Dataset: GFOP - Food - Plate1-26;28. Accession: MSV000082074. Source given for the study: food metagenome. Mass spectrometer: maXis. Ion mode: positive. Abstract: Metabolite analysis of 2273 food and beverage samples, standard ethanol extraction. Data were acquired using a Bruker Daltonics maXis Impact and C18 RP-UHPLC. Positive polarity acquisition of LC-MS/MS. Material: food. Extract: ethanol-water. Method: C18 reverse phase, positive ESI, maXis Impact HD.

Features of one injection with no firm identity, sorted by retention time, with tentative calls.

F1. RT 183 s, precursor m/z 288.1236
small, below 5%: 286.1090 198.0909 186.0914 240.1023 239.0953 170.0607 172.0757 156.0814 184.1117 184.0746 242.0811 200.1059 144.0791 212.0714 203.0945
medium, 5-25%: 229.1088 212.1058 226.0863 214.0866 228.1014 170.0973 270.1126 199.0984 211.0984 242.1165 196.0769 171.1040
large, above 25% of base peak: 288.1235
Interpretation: Losses from the precursor: H2O to 270.1126, CH2O2 to 242.1165, C2H4O2 to 228.1014, C5H8O4 to 156.0814. Fragments with one fitting formula: 156.0814 C11H10N+.

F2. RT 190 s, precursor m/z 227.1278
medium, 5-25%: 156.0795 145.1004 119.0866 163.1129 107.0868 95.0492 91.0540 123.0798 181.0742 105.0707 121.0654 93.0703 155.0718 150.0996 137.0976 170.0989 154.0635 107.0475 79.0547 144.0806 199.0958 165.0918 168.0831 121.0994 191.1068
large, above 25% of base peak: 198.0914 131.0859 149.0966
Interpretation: Composition C12H19O4+; not identified further. Another ion of the same compound would help confirm this.

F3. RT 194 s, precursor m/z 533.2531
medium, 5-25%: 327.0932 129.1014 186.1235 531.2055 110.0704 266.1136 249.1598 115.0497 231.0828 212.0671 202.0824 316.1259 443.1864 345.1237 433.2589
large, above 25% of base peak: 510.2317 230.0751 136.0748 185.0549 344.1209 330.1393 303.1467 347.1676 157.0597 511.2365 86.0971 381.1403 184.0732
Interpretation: Fragments with one fitting formula: 115.0497 C4H7N2O2+.

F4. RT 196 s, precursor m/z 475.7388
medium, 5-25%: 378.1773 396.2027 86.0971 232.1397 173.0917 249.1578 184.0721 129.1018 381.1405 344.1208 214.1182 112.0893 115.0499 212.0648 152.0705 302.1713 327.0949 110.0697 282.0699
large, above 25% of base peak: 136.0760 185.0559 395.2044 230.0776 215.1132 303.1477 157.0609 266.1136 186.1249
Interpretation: Fragments with one fitting formula: 173.0917 C7H13N2O3+, 157.0609 C6H9N2O3+, 152.0705 C8H10NO2+, 136.0760 C8H10NO+, 115.0499 C4H7N2O2+, 86.0971 C5H12N+. Commonly read as 136.0760 (tyrosine immonium), though other structures fit.

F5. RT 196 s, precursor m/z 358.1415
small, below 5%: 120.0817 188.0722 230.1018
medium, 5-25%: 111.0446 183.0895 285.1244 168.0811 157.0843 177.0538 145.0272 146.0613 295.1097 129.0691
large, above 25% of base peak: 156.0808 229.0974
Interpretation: Losses from the precursor: C5H7NO3 to 229.0974. Fragments with one fitting formula: 156.0808 C11H10N+, 111.0446 C6H7O2+.

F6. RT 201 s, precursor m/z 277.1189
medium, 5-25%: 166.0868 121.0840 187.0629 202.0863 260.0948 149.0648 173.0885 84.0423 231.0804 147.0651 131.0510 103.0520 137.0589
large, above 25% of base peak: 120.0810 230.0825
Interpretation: Ion C14H17N2O4+, likely [M+H]+ of C14H16N2O4; structure open. Likely class: Carboxylic acids and derivatives. Confidence 0.89.
Annotated peaks: 202.0863: C12H12NO2+ (loss of C2H5NO2); 187.0629: C11H9NO2+•; 166.0868: C9H12NO2+; 147.0651: C6H11O4+; 137.0589: C8H9O2+; 120.0810: C8H10N+
Structure candidates for C14H18N2O5 [M+H-H2O]+, most likely first: Glutamylphenylalanine, NC(CCC(=O)NC(Cc1ccccc1)C(=O)O)C(=O)O, p=0.18; something else, p=0.82

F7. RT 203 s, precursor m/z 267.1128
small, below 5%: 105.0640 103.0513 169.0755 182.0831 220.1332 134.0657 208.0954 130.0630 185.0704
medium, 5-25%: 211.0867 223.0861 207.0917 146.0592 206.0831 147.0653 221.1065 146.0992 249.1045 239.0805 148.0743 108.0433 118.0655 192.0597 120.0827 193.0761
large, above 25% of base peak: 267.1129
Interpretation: Ion formula probably C16H15N2O2+. A better scan would help confirm this. Confidence 0.75.
Annotated peaks: 267.1129: C16H15N2O2+ (precursor); 223.0861: C14H11N2O+ (loss of C2H4O); 221.1065: C15H13N2+ (loss of CH2O2); 211.0867: C13H11N2O+ (loss of C3H4O); 207.0917: C14H11N2+ (loss of C2H4O2); 206.0831: C14H10N2+•; 193.0761: C13H9N2+ (loss of C3H6O2); 185.0704: C11H9N2O+ (loss of C5H6O); 182.0831: C12H10N2+•; 169.0755: C11H9N2+ (loss of C5H6O2); 146.0592: C9H8NO+; 118.0655: C8H8N+
Structure candidates for C16H14N2O2 [M+H]+, most likely first: Cc1ccc(Nc2nc3ccc(C)cc3c(=O)o2)cc1, p=0.10; something else, p=0.90

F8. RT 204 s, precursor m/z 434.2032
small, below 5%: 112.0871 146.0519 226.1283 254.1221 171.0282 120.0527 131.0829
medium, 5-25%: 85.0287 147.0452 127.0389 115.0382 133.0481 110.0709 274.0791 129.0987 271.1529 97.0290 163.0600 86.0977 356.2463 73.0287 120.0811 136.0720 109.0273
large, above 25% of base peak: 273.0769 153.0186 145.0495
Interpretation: Composition C19H32NO10+; not identified further.

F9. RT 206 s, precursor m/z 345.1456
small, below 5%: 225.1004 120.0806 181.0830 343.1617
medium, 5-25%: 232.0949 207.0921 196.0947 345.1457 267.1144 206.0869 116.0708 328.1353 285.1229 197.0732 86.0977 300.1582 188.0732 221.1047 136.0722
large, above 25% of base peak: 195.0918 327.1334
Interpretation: Ion C18H21N2O5+, likely [M+H]+ of C18H20N2O5; structure open. Confidence 0.70.
Annotated peaks: 345.1457: C18H21N2O5+ (precursor); 327.1334: C18H19N2O4+ (loss of H2O); 285.1229: C16H17N2O3+ (loss of C2H4O2); 207.0921: C14H11N2+; 195.0918: C13H11N2+; 120.0806: C8H10N+; 116.0708: C5H10NO2+

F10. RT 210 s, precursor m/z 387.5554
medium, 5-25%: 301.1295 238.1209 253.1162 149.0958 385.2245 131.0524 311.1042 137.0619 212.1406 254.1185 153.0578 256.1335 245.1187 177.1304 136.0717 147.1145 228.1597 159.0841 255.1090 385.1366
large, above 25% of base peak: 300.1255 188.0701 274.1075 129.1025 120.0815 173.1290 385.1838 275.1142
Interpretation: Fragments with one fitting formula: 149.0958 C10H13O+, 129.1025 C6H13N2O+.

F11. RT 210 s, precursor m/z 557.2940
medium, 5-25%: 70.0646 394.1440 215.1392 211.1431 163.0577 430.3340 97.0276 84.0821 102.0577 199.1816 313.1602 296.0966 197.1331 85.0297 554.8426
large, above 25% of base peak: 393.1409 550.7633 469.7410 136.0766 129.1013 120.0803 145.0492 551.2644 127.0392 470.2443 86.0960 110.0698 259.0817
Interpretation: Fragments with one fitting formula: 127.0392 C6H7O3+, 120.0803 C8H10N+, 86.0960 C5H12N+, 70.0646 C4H8N+. Commonly read as 120.0803 (phenylalanine immonium), 86.0960 (leucine or isoleucine immonium), 70.0646 (proline immonium), though other structures fit.

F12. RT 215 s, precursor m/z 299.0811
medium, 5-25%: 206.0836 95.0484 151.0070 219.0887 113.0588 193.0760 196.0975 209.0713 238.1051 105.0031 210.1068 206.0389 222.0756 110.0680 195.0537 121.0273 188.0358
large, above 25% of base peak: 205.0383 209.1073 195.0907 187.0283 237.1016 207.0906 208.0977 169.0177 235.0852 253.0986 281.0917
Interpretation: Reads as calcium adduct ion (CaC13H15N4O2+). Confidence 0.54.

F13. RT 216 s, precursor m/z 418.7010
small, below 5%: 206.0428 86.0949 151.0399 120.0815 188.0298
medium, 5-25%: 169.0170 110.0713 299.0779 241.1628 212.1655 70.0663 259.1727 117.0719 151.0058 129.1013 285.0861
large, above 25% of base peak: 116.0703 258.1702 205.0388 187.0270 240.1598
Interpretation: Fragments with one fitting formula: 116.0703 C5H10NO2+, 110.0713 C5H8N3+. Commonly read as 110.0713 (histidine immonium), though other structures fit.

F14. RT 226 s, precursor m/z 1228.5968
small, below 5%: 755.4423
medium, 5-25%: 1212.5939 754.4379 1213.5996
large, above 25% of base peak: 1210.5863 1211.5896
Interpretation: Ion C56H94NO28+, likely [M+H]+ of C56H93NO28; structure open. Likely class: Steroids and steroid derivatives. Confidence 0.75.
Annotated peaks: 1211.5896: C56H93NO27+•; 1210.5863: C56H92NO27+ (loss of H2O); 754.4379: C39H64NO13+

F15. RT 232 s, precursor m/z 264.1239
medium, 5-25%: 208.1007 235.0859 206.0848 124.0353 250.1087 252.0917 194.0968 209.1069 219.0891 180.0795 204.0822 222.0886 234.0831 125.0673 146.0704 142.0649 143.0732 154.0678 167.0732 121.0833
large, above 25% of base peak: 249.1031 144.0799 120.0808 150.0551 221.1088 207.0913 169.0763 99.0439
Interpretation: Ion formula probably C14H18NO4+. Much of the strong signal is not assigned to this ion.

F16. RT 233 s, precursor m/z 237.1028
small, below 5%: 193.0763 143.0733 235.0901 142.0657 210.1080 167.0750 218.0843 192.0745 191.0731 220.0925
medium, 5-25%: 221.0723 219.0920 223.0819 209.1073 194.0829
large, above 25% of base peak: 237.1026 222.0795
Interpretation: Ion C15H13N2O+, likely [M+H]+ of C15H12N2O; structure open. Confidence 0.87.
Annotated peaks: 237.1026: C15H13N2O+ (precursor); 222.0795: C14H10N2O+•; 219.0920: C15H11N2+ (loss of H2O); 209.1073: C14H13N2+ (loss of CO); 194.0829: C13H10N2+•; 193.0763: C13H9N2+ (loss of C2H4O); 142.0657: C10H8N+ (loss of C5H5NO)

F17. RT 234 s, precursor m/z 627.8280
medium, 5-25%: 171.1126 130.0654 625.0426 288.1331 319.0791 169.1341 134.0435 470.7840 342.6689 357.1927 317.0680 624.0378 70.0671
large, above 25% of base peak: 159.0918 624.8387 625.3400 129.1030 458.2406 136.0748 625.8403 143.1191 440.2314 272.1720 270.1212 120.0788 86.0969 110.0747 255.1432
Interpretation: Fragments with one fitting formula: 171.1126 C8H15N2O2+, 169.1341 C9H17N2O+, 159.0918 C10H11N2+, 130.0654 C9H8N+, 86.0969 C5H12N+. Commonly read as 159.0918 (tryptophan immonium), 130.0654 (indole methylene), 86.0969 (leucine or isoleucine immonium), though other structures fit.

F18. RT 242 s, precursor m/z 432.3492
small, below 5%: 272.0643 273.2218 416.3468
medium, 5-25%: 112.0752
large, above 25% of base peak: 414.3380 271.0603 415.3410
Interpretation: Composition C27H46NO3+; not identified further. A better scan would help confirm this. Confidence 0.92.
Annotated peaks: 414.3380: C27H44NO2+ (loss of H2O); 273.2218: C19H29O+; 112.0752: C6H10NO+

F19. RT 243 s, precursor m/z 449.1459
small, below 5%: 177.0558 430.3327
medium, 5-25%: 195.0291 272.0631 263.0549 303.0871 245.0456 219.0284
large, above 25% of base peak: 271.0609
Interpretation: Ion C22H25O10+, likely [M+H]+ of C22H24O10; structure open. Likely class: Flavonoids. A better scan would help confirm this. Confidence 0.86.
Annotated peaks: 303.0871: C16H15O6+; 271.0609: C15H11O5+; 263.0549: C13H11O6+; 219.0284: C11H7O5+; 195.0291: C9H7O5+
